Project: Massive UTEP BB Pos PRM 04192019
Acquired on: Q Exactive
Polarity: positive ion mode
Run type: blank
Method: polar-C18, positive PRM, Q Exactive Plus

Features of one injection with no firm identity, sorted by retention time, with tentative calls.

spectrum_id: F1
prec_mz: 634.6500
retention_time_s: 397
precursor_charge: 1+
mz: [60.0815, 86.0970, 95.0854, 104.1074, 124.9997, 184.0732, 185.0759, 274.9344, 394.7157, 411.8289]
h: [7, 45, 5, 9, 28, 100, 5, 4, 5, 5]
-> No confident formula. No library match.

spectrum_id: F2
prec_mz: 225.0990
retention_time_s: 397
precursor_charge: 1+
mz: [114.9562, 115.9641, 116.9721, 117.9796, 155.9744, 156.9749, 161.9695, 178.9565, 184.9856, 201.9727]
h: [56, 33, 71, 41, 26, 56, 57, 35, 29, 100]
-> Likely inorganic or metal-containing ion.

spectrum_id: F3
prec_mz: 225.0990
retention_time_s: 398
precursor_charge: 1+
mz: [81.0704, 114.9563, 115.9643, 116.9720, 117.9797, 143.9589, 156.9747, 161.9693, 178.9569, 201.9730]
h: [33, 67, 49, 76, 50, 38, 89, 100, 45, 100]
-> Likely inorganic or metal-containing ion.

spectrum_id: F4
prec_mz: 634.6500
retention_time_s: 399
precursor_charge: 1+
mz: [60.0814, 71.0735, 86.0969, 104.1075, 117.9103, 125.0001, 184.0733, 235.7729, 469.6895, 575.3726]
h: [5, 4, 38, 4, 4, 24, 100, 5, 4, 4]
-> No confident formula. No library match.

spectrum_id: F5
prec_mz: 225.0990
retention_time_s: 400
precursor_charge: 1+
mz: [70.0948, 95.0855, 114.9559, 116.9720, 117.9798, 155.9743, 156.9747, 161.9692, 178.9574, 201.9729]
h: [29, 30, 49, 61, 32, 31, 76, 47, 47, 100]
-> Likely inorganic or metal-containing ion.

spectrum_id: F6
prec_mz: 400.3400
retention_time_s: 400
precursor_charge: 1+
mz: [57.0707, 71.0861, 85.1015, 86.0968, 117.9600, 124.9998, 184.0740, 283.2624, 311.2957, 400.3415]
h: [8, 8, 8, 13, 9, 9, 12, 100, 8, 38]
label: ["C4H9+", "C5H11+", "C6H13+", "C5H12N+", null, null, null, "C18H35O2+", "C20H39O2+ (C3H7NO2 lost)", "precursor"]
-> Best ion formula, uncertain: C23H46NO4+. A better scan would help confirm this.

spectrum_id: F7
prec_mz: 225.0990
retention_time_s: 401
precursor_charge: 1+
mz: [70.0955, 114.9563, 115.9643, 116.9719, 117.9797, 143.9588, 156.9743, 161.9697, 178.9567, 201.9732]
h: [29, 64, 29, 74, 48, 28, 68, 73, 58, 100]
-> Likely inorganic or metal-containing ion.

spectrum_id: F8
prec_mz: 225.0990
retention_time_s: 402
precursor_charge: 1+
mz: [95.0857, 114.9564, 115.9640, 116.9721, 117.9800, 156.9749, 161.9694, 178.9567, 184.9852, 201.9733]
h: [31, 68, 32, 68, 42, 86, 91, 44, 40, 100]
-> Likely inorganic or metal-containing ion. A better scan would help confirm this.

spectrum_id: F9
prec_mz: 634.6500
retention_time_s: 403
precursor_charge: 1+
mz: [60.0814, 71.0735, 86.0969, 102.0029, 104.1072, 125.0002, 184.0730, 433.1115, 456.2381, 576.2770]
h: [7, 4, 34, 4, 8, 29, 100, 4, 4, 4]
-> No confident formula. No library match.

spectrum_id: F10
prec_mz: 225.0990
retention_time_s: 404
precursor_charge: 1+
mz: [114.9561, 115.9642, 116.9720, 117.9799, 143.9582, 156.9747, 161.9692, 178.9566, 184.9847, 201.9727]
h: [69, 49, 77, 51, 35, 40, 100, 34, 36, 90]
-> Likely inorganic or metal-containing ion. A better scan would help confirm this.

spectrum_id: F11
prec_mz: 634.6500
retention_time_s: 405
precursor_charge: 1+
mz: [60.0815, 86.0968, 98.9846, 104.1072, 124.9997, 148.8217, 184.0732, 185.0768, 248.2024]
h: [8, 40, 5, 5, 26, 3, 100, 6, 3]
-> No confident formula. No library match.

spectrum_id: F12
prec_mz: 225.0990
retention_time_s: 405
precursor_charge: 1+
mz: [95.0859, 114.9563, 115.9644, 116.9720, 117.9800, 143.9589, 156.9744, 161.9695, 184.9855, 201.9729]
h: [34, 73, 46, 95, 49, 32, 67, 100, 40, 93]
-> Likely inorganic or metal-containing ion. A better scan would help confirm this.

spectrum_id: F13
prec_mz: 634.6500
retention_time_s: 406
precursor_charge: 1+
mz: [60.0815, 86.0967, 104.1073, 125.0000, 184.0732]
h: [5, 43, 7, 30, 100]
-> No confident formula. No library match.

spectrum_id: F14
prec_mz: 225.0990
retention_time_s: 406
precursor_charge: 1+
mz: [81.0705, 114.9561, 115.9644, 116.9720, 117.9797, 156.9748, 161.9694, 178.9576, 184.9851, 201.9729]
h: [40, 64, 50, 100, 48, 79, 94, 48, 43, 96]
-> Likely inorganic or metal-containing ion. A better scan would help confirm this.

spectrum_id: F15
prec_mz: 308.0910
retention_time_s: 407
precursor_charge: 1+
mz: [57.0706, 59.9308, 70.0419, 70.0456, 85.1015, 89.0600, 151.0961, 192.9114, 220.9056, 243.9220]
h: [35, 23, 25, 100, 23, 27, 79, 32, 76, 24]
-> No confident formula. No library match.

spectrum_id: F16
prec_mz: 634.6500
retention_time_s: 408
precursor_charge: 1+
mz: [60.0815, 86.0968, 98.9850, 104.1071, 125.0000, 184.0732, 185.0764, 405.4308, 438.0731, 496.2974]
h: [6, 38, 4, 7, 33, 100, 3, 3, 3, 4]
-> No confident formula. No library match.

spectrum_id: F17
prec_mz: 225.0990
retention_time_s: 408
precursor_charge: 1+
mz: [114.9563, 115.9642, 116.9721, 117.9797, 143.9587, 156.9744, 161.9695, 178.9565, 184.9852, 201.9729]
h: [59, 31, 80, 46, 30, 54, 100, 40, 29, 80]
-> Likely inorganic or metal-containing ion. A better scan would help confirm this.

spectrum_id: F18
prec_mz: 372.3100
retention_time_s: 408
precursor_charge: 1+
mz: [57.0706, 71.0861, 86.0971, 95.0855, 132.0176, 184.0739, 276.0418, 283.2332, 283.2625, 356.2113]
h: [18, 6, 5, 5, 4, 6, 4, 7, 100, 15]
label: ["C4H9+", "C5H11+", "C5H12N+", "C7H11+", null, null, null, null, "C18H35O2+ (C3H7NO2 lost)", null]
-> Best ion formula, uncertain: C21H42NO4+.

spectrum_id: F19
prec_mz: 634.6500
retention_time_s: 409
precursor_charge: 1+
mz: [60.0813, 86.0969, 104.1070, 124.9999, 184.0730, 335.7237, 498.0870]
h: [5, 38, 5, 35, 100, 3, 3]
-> No confident formula. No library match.

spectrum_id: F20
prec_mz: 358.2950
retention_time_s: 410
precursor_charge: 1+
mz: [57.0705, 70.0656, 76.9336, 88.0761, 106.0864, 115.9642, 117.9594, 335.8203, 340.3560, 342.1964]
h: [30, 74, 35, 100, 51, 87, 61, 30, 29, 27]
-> Best ion formula, uncertain: C20H40NO4+. A better scan would help confirm this.

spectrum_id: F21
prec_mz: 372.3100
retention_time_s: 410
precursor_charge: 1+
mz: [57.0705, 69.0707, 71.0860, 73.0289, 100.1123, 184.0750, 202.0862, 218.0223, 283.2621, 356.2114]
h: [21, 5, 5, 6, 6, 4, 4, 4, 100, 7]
label: ["C4H9+", "C5H9+", "C5H11+", "C3H5O2+", "C6H14N+", null, null, null, "C18H35O2+ (C3H7NO2 lost)", null]
-> Best ion formula, uncertain: C21H42NO4+.

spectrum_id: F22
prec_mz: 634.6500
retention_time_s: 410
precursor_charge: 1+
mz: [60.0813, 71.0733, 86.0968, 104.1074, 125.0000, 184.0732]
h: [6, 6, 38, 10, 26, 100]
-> No confident formula. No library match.

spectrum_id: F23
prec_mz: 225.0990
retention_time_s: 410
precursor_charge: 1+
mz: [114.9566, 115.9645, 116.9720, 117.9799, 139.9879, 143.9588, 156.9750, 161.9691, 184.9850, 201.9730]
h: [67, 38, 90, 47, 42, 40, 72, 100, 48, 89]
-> Likely inorganic or metal-containing ion.

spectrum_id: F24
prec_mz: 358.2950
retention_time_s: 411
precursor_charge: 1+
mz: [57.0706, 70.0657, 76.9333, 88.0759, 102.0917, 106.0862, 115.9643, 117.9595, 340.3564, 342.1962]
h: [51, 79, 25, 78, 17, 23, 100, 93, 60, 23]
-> Best ion formula, uncertain: C20H40NO4+. A better scan would help confirm this.

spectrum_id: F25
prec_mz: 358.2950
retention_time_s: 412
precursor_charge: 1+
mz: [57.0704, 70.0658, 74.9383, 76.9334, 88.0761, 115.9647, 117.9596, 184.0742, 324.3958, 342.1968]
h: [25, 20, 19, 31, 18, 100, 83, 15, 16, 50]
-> Best ion formula, uncertain: C20H40NO4+. A better scan would help confirm this.

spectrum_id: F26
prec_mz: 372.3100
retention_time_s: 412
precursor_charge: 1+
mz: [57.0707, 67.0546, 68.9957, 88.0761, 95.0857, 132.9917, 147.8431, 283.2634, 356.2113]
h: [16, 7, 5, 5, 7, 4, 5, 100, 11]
label: ["C4H9+", "C5H7+", null, "C4H10NO+", "C7H11+", null, null, "C18H35O2+ (C3H7NO2 lost)", null]
-> Best ion formula, uncertain: C21H42NO4+.

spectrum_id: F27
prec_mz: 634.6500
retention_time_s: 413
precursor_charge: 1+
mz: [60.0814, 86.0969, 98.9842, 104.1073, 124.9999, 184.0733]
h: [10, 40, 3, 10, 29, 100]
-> No confident formula. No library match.

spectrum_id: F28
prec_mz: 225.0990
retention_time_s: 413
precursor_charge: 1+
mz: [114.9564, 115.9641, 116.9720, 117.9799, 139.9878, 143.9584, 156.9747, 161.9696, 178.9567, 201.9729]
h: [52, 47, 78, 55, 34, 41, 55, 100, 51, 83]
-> Likely inorganic or metal-containing ion. A better scan would help confirm this.

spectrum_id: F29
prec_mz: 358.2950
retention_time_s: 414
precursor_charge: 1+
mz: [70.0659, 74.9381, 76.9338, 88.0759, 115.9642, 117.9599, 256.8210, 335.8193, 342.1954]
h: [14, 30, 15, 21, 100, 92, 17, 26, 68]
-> Best ion formula, uncertain: C20H40NO4+. A better scan would help confirm this.

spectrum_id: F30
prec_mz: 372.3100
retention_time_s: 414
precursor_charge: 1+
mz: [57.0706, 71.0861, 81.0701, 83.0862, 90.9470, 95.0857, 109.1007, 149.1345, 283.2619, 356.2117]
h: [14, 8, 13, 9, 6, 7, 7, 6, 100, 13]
label: ["C4H9+", "C5H11+", "C6H9+", "C6H11+", null, "C7H11+", "C8H13+", null, "C18H35O2+ (C3H7NO2 lost)", null]
-> Best ion formula, uncertain: C21H42NO4+.
